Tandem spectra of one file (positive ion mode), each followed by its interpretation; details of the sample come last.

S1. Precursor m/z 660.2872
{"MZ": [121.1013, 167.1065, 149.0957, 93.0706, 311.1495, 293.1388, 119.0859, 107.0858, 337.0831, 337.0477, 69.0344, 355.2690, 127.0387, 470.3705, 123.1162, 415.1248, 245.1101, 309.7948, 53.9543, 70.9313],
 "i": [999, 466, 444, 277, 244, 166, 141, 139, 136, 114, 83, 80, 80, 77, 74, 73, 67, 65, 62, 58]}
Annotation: C30H46NO15+; most likely C30H42O15 as [M+NH4]+. No structure assigned. Elutes at 5.3 min.
Peaks: 69.0344 C4H5O+; 93.0706 C7H9+; 107.0858 C8H11+; 119.0859 C9H11+; 121.1013 C9H13+; 123.1162 C9H15+; 127.0387 C6H7O3+; 149.0957 C10H13O+; 167.1065 C10H15O2+; 293.1388 C16H21O5+; 311.1495 C16H23O6+; 415.1248 C18H23O11+

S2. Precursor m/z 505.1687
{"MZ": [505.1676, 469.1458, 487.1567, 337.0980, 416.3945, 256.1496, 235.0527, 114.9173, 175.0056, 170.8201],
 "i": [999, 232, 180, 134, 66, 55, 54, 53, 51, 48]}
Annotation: C23H30NaO11+; most likely C23H30O11 as [M+Na]+. No structure assigned. This scan alone may not settle the call. Elutes at 5.4 min.
Peaks: 487.1567 C23H28NaO10+ (loss of H2O); 505.1676 precursor
Chance of each structure for C23H30O11 [M+Na]+: CC(C)(O)C1CC=C(C(=O)OCC2OC(Oc3ccc(O)c(C(=O)O)c3)C(O)C(O)C2O)CC1 (in silico) (10%); CC(C)(O)C1CC=C(C(=O)OCC2OC(Oc3ccc(C(=O)O)c(O)c3)C(O)C(O)C2O)CC1 (in silico) (5%); something else (85%)

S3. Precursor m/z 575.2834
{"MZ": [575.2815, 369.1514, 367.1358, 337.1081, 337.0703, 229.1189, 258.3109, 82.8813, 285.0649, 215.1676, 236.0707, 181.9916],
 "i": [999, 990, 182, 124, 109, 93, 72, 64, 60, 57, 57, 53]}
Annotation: Ion formula probably C29H44NaO10+. Elutes at 5.5 min.
Peaks: 367.1358 C16H24NaO8+; 369.1514 C16H26NaO8+; 575.2815 precursor
Chance of each structure for C29H44O10 [M+Na]+: C=CC(C)(O)CCC=C(C)C(=O)OCC1OC(OC(C)C=CC2(O)C(C)=CC(=O)CC2(C)C)C(O)C(O)C1O (27%); something else (73%)

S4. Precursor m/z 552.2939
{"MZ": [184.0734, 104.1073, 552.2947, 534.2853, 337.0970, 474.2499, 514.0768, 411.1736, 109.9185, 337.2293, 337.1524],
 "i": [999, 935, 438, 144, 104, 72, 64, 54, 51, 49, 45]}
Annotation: Precursor loses H2O to 534.2853. Small ions: 104.1073 C5H14NO+. Formula: undetermined. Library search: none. Elutes at 5.6 min.

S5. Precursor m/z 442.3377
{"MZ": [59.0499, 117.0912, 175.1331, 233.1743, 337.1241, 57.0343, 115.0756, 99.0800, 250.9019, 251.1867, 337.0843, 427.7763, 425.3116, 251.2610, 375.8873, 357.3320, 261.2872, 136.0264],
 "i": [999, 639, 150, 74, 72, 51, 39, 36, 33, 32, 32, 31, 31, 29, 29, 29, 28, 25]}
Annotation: Likely PPG (7), CC(O)COC(C)COC(C)COC(C)COC(C)COC(C)COC(C)CO (C21H44O8, [M+NH4]+). Class: Organooxygen compounds. Elutes at 6.2 min.
Peaks: 57.0343 C3H5O+; 59.0499 C3H7O+; 117.0912 C6H13O2+; 175.1331 C9H19O3+; 233.1743 C12H25O4+
Chance of each structure for C21H44O8 [M+NH4]+: PPG (7), CC(O)COC(C)COC(C)COC(C)COC(C)COC(C)COC(C)CO (85%); CC(O)COCC(C)OCC(C)OCC(C)OCC(C)OCC(C)OCC(C)O (3%); something else (12%)

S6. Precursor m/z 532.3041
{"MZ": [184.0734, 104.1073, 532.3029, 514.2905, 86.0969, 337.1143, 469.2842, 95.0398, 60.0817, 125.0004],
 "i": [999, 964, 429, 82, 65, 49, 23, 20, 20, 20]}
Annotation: Probably PC 18:3, C26H46NO8P, as [M+H]+. Elutes at 6.3 min.
Peaks: 86.0969 C5H12N+; 104.1073 C5H14NO+; 184.0734 C5H15NO4P+; 532.3029 precursor

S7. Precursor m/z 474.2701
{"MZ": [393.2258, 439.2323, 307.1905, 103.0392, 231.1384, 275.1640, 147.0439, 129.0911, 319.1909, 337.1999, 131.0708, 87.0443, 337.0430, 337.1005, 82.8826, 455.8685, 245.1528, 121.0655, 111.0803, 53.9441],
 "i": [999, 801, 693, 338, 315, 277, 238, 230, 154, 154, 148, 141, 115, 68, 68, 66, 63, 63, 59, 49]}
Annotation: C23H40NO9+; most likely C23H36O9 as [M+NH4]+. No structure assigned. Elutes at 6.6 min.
Peaks: 87.0443 C4H7O2+; 103.0392 C4H7O3+; 111.0803 C7H11O+; 121.0655 C8H9O+; 129.0911 C7H13O2+; 131.0708 C6H11O3+; 147.0439 C9H7O2+; 231.1384 C15H19O2+; 245.1528 C16H21O2+; 307.1905 C18H27O4+; 337.1999 C19H29O5+; 393.2258 C22H33O6+ (loss of CH7NO3); 439.2323 C23H35O8+ (loss of H2O + NH3)

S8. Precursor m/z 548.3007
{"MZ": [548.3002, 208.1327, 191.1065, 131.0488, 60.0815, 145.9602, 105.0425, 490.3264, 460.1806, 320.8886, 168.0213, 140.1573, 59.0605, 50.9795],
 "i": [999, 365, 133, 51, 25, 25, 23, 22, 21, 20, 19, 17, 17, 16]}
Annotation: Tentative formulas, best first: C33H42NO6+, score 0.62. If C33H42NO6+: peaks explained: 208.1327 C12H18NO2+, 191.1065 C12H15O2+, 131.0488 C9H7O+, 60.0815 C3H10N+. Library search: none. Elutes at 6.6 min.

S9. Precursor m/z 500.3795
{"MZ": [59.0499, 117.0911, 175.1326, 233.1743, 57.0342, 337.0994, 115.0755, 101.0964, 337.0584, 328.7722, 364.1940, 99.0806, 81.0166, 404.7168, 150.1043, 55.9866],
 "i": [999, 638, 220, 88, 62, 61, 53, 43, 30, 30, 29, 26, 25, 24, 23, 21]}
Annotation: Likely PPG (8), CC(O)COC(C)COC(C)COC(C)COC(C)COC(C)COC(C)COC(C)CO (C24H50O9, [M+NH4]+). Class: Organooxygen compounds. Elutes at 6.7 min.
Peaks: 57.0342 C3H5O+; 59.0499 C3H7O+; 101.0964 C6H13O+; 115.0755 C6H11O2+; 117.0911 C6H13O2+; 175.1326 C9H19O3+; 233.1743 C12H25O4+
Chance of each structure for C24H50O9 [M+NH4]+: PPG (8), CC(O)COC(C)COC(C)COC(C)COC(C)COC(C)COC(C)COC(C)CO (72%); CC(O)COC(C)COC(C)COC(C)COCC(C)OCC(C)OCC(C)OCC(C)O (6%); something else (22%)

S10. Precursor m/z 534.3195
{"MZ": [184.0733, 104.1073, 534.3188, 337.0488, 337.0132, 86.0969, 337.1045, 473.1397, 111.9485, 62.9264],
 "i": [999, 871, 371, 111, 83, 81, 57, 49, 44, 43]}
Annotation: Probably PC 18:2, C26H48NO8P, as [M+H]+. Elutes at 7.0 min.
Peaks: 86.0969 C5H12N+; 104.1073 C5H14NO+; 184.0733 C5H15NO4P+; 337.1045 C13H22O8P+; 534.3188 precursor

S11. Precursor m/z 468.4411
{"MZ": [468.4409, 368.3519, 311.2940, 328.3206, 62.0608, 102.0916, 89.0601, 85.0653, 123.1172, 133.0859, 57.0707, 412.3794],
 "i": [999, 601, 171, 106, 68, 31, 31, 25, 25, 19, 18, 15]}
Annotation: [M+H]+ of C29H57NO3; probably CCCCCCCCCCCCCCCCCC(=O)OCCN1C(C)(C)CC(O)CC1(C)C or a near isomer. Elutes at 7.6 min.
Peaks: 62.0608 C2H8NO+; 85.0653 C5H9O+; 102.0916 C5H12NO+; 123.1172 C9H15+; 311.2940 C20H39O2+; 328.3206 C20H42NO2+; 368.3519 C23H46NO2+; 468.4409 precursor
Chance of each structure for C29H57NO3 [M+H]+: CCCCCCCCCCCCCCCCCC(=O)OCCN1C(C)(C)CC(O)CC1(C)C (71%); something else (29%)

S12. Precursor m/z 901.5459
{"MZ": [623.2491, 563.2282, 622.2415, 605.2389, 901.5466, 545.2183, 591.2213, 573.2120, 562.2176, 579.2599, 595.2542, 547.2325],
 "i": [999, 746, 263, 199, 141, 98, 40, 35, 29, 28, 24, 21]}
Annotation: [M+H]+ of C55H72N4O7; a weak lead is C=CC1=C(C)C2=NC1=CC1=NC(=C(CC)C1=CO)C=c1[nH]c3c(c1C)C(=O)C(O)(C(=O)OC)C=3C1=NC(=C2)C(C)C1CCC(=O)OCC=C(C)CCCC(C)CCCC(C)CCCC(C)C or something close to it. Elutes at 7.8 min.
Peaks: 545.2183 C33H29N4O4+; 563.2282 C33H31N4O5+; 605.2389 C35H33N4O6+; 622.2415 C35H34N4O7+•; 623.2491 C35H35N4O7+; 901.5466 precursor
Chance of each structure for C55H72N4O7 [M+H]+: C=CC1=C(C)C2=NC1=CC1=NC(=C(CC)C1=CO)C=c1[nH]c3c(c1C)C(=O)C(O)(C(=O)OC)C=3C1=NC(=C2)C(C)C1CCC(=O)OCC=C(C)CCCC(C)CCCC(C)CCCC(C)C (51%); something else (49%)

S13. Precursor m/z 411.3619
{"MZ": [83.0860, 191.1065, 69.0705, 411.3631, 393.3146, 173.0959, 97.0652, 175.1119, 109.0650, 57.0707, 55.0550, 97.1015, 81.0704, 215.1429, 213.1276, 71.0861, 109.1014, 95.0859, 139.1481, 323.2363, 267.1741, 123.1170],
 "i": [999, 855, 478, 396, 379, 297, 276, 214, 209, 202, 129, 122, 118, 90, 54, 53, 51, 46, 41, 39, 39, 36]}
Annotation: Ion formula probably C29H47O+. Elutes at 7.8 min.
Peaks: 55.0550 C4H7+; 57.0707 C4H9+; 69.0705 C5H9+; 71.0861 C5H11+; 81.0704 C6H9+; 83.0860 C6H11+; 95.0859 C7H11+; 97.0652 C6H9O+; 97.1015 C7H13+; 109.0650 C7H9O+; 109.1014 C8H13+; 139.1481 C10H19+; 173.0959 C12H13O+; 175.1119 C12H15O+; 213.1276 C15H17O+; 215.1429 C15H19O+; 411.3631 precursor

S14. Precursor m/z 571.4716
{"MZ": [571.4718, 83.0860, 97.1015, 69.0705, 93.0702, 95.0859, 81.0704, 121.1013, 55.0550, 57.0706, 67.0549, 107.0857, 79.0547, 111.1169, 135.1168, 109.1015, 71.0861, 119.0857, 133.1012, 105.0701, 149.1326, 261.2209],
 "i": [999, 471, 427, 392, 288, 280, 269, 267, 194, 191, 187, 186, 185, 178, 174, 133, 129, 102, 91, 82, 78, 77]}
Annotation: Ion formula probably C37H63O4+. Elutes at 7.8 min.
Peaks: 55.0550 C4H7+; 57.0706 C4H9+; 67.0549 C5H7+; 69.0705 C5H9+; 71.0861 C5H11+; 79.0547 C6H7+; 81.0704 C6H9+; 83.0860 C6H11+; 93.0702 C7H9+; 95.0859 C7H11+; 97.1015 C7H13+; 105.0701 C8H9+; 107.0857 C8H11+; 109.1015 C8H13+; 111.1169 C8H15+; 119.0857 C9H11+; 121.1013 C9H13+; 133.1012 C10H13+; 135.1168 C10H15+; 149.1326 C11H17+; 261.2209 C18H29O+; 571.4718 precursor

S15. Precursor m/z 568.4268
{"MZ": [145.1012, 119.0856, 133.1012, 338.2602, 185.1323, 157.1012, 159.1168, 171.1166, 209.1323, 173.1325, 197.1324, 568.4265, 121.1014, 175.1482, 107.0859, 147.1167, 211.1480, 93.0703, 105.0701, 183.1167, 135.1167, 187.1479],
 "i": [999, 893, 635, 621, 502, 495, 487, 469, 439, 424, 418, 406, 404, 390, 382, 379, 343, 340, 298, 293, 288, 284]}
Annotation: Small ions: 173.1325 C13H17+, 171.1166 C13H15+, 159.1168 C12H15+, 157.1012 C12H13+, 147.1167 C11H15+, 145.1012 C11H13+, 135.1167 C10H15+, 133.1012 C10H13+, 121.1014 C9H13+, 119.0856 C9H11+, 107.0859 C8H11+, 105.0701 C8H9+, 93.0703 C7H9+. Tentative formulas, best first: C38H54N3O+, score 0.16. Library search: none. Elutes at 7.9 min.

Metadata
Sample origin: Litchi chinensis
Mass spectrometer: Orbitrap Fusion
Setting: botanical garden, adult live plants
Material: stem
Title: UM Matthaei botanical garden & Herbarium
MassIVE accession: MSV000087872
